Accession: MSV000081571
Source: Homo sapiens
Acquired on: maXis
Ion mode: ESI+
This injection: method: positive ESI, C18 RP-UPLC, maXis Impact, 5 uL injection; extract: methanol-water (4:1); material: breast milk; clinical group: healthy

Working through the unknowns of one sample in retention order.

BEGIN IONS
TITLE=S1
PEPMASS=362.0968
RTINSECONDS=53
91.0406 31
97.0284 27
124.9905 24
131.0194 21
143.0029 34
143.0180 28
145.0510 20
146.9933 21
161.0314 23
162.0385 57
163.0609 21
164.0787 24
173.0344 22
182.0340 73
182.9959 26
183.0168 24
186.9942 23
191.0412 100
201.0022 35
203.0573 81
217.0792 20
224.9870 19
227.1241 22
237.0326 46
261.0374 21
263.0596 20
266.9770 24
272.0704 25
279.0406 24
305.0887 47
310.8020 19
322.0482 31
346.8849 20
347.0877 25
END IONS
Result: Mass differences fit C6H12O6 to 182.0340. Low-mass fragments fit 97.0284 C5H5O2+.

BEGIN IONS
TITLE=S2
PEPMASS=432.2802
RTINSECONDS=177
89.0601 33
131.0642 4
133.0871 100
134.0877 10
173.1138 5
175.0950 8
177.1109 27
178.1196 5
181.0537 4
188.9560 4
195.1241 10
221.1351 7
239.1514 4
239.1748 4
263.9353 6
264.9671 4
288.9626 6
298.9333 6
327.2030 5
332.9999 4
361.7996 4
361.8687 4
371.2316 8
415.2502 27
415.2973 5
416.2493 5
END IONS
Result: Composition C18H42NO10+; not identified further.

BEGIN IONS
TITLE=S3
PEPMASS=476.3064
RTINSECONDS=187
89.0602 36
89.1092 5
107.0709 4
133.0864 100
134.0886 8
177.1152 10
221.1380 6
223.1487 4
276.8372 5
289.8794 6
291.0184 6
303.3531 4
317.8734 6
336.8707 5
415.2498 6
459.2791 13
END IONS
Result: Likely decaethylene glycol, OCCOCCOCCOCCOCCOCCOCCOCCOCCOCCO (C20H42O11, [M+NH4]+).
Structure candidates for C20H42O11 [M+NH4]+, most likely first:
- 0.85 decaethylene glycol, OCCOCCOCCOCCOCCOCCOCCOCCOCCOCCO
- 0.15 something else
Annotated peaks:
- m/z 89.0602 C4H9O2+ (piece *CCOCCO)
- m/z 107.0709 C4H11O3+ (piece *OCCOCCO)
- m/z 133.0864 C6H13O3+ (piece *CCOCCOCCO)
- m/z 177.1152 C11H15NO+•
- m/z 221.1380 C10H21O5+ (piece *CCOCCOCCOCCOCCO)
- m/z 223.1487 C17H19+
- m/z 459.2791 C20H43O11+ (loss of NH3)

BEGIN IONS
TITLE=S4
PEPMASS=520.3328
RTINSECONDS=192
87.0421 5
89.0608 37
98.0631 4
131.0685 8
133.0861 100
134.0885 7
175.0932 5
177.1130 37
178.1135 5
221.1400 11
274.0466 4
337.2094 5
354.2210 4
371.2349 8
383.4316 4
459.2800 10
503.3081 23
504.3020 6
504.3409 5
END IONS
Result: Likely undecaethylene glycol, OCCOCCOCCOCCOCCOCCOCCOCCOCCOCCOCCO (C22H46O12, [M+NH4]+). This scan alone may not settle the call.
Structure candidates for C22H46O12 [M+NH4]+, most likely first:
- 0.90 undecaethylene glycol, OCCOCCOCCOCCOCCOCCOCCOCCOCCOCCOCCO
- 0.10 something else
Annotated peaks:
- m/z 133.0861 C6H13O3+ (piece *CCOCCOCCO)
- m/z 177.1130 C8H17O4+ (piece *CCOCCOCCOCCO)
- m/z 221.1400 C13H19NO2+•
- m/z 459.2800 C20H43O11+ (piece *OCCOCCOCCOCCOCCOCCOCCOCCOCCOCCO)
- m/z 503.3081 C22H47O12+ (loss of NH3)
- m/z 504.3020 C21H46NO12+ (loss of CH4)

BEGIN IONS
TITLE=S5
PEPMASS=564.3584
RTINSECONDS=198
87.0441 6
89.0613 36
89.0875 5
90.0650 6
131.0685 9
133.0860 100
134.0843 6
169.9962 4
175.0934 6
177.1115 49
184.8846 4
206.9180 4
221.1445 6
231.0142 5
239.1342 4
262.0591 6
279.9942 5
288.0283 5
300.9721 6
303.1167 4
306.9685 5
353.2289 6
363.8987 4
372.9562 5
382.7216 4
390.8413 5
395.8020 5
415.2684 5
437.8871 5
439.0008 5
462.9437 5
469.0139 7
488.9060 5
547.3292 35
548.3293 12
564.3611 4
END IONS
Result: Best structure, with high confidence: dodecaethylene glycol, OCCOCCOCCOCCOCCOCCOCCOCCOCCOCCOCCOCCO (C24H50O13, [M+NH4]+). This scan alone may not settle the call.
Structure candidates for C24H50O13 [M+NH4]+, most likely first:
- 0.91 dodecaethylene glycol, OCCOCCOCCOCCOCCOCCOCCOCCOCCOCCOCCOCCO
- 0.09 something else
Annotated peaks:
- m/z 87.0441 C4H7O2+
- m/z 133.0860 C6H13O3+ (piece *CCOCCOCCO)
- m/z 177.1115 C8H17O4+ (piece *CCOCCOCCOCCO)
- m/z 231.0142 C8H7O8+
- m/z 415.2684 C22H39O7+ (loss of C2H15NO6)
- m/z 548.3293 C23H50NO13+ (loss of CH4)
- m/z 564.3611 precursor

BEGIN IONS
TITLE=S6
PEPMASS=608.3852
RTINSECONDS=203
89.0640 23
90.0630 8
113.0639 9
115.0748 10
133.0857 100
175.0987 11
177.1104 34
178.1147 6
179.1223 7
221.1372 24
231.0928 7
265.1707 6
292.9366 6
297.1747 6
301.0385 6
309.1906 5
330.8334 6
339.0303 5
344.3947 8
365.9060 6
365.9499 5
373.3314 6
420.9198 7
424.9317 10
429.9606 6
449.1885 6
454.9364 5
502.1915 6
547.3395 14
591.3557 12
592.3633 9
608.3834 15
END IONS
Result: Likely HO-PEG13-OH, OCCOCCOCCOCCOCCOCCOCCOCCOCCOCCOCCOCCOCCO (C26H54O14, [M+NH4]+). Likely class: Organooxygen compounds.
Structure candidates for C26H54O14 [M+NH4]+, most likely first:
- 0.85 HO-PEG13-OH, OCCOCCOCCOCCOCCOCCOCCOCCOCCOCCOCCOCCOCCO
- 0.15 something else
Annotated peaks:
- m/z 115.0748 C6H11O2+
- m/z 133.0857 C6H13O3+ (piece *CCOCCOCCO)
- m/z 175.0987 C11H13NO+•
- m/z 221.1372 C10H21O5+ (piece *CCOCCOCCOCCOCCO)
- m/z 301.0385 C8H13O12+
- m/z 309.1906 C14H29O7+ (piece *CCOCCOCCOCCOCCOCCOCCO)
- m/z 591.3557 C26H55O14+ (loss of NH3)
- m/z 608.3834 precursor

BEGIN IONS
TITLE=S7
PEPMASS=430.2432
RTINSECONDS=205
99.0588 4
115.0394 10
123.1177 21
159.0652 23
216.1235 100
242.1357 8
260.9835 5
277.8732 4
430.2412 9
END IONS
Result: Best ion formula, uncertain: C21H36NO8+. This scan alone may not settle the call.
Annotated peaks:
- m/z 115.0394 C5H7O3+
- m/z 123.1177 C9H15+
- m/z 159.0652 C7H11O4+
- m/z 216.1235 C10H18NO4+
- m/z 430.2412 precursor

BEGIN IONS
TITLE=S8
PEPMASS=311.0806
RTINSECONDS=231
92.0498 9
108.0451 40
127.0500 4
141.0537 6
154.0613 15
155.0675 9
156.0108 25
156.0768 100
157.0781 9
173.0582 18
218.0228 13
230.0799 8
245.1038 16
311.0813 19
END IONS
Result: Likely Sulfadimethoxine, COc1cc(NS(=O)(=O)c2ccc(N)cc2)nc(OC)n1 (C12H14N4O4S, [M+H]+). Likely class: Benzene and substituted derivatives.
Structure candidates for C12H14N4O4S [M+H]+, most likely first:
- 0.78 Sulfadimethoxine, COc1cc(NS(=O)(=O)c2ccc(N)cc2)nc(OC)n1
- 0.09 sulphamoprine, COc1cc(OC)nc(NS(=O)(=O)c2ccc(N)cc2)n1
- 0.05 Sulfadoxine, COc1ncnc(NS(=O)(=O)c2ccc(N)cc2)c1OC
- 0.08 something else
Annotated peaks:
- m/z 92.0498 C6H6N+ (piece *c1ccc(N)cc1)
- m/z 108.0451 C6H6NO+
- m/z 127.0500 C5H7N2O2+ (loss of C7H8N2O2S)
- m/z 141.0537 C7H9O3+ (loss of C5H6N4OS)
- m/z 154.0613 C6H8N3O2+ (piece *Nc1cc(OC)nc(OC)n1)
- m/z 156.0108 C6H6NO2S+ (piece *S(=O)(=O)c1ccc(N)cc1)
- m/z 156.0768 C6H10N3O2+ (piece *Nc1cc(OC)nc(OC)n1)
- m/z 173.0582 C9H7N3O+•
- m/z 218.0228 C6H8N3O4S+ (piece *S(=O)(=O)Nc1cc(OC)nc(OC)n1)
- m/z 245.1038 C12H13N4O2+ (loss of H2O2S)
- m/z 311.0813 precursor

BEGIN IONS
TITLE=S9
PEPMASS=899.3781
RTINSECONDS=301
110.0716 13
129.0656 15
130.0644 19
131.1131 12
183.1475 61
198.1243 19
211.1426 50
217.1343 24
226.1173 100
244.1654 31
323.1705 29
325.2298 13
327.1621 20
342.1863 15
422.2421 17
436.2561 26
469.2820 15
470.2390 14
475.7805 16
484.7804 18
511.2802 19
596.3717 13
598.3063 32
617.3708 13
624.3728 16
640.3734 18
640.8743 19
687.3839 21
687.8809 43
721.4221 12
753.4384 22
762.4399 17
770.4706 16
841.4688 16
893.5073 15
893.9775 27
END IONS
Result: Low-mass fragments fit 130.0644 C9H8N+, 129.0656 C5H9N2O2+. Commonly read as 130.0644 (indole methylene), though other structures fit.

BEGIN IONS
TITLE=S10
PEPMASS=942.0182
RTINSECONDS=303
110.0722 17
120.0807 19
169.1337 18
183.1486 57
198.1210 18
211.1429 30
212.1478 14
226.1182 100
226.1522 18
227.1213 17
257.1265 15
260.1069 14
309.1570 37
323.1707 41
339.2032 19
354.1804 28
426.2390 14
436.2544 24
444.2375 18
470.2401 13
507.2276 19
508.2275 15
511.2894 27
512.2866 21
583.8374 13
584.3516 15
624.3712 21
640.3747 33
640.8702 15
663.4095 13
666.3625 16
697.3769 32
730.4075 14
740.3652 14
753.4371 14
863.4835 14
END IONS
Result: Low-mass fragments fit 169.1337 C9H17N2O+, 120.0807 C8H10N+. Commonly read as 120.0807 (phenylalanine immonium), though other structures fit.

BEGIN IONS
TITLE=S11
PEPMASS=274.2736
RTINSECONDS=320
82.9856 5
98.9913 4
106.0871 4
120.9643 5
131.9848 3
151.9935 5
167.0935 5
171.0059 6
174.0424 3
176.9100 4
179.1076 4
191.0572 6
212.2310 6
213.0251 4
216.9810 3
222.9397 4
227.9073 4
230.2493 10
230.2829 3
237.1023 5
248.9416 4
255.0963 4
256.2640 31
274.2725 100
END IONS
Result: Best ion formula, uncertain: C16H36NO2+.

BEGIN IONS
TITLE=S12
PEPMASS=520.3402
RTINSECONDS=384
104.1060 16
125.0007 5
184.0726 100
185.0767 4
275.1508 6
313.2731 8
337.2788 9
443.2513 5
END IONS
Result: Tentatively the lipid LPC 18:2 (C26H50NO7P, [M+H]+).
Annotated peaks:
- m/z 104.1060 C5H14NO+
- m/z 125.0007 C2H6O4P+
- m/z 184.0726 C5H15NO4P+
- m/z 313.2731 C19H37O3+

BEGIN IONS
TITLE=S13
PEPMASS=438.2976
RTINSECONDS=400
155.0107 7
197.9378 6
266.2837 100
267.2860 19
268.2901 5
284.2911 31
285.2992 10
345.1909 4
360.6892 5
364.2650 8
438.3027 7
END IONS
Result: Likely the lipid LPE O-16:1 (C21H44NO6P, [M+H]+). This scan alone may not settle the call.
Annotated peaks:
- m/z 155.0107 C3H8O5P+
- m/z 266.2837 C18H36N+ (loss of C3H9O6P)
- m/z 438.3027 precursor

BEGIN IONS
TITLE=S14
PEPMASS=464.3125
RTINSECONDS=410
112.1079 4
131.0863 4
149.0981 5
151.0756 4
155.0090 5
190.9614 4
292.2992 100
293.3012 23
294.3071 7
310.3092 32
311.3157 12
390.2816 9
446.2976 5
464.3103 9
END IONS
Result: Likely the lipid LPE O-18:2 (C23H46NO6P, [M+H]+). This scan alone may not settle the call.
Annotated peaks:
- m/z 131.0863 C10H11+
- m/z 151.0756 C9H11O2+
- m/z 292.2992 C20H38N+ (loss of C3H9O6P)
- m/z 310.3092 C20H40NO+ (loss of C3H7O5P)
- m/z 464.3103 precursor

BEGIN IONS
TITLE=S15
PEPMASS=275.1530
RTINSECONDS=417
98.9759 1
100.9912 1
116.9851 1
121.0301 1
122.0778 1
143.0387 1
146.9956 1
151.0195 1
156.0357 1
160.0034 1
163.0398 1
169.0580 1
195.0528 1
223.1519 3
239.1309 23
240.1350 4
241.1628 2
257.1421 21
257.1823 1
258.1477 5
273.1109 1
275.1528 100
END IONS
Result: Mass differences fit H2O to 257.1421, 2 H2O to 239.1309.
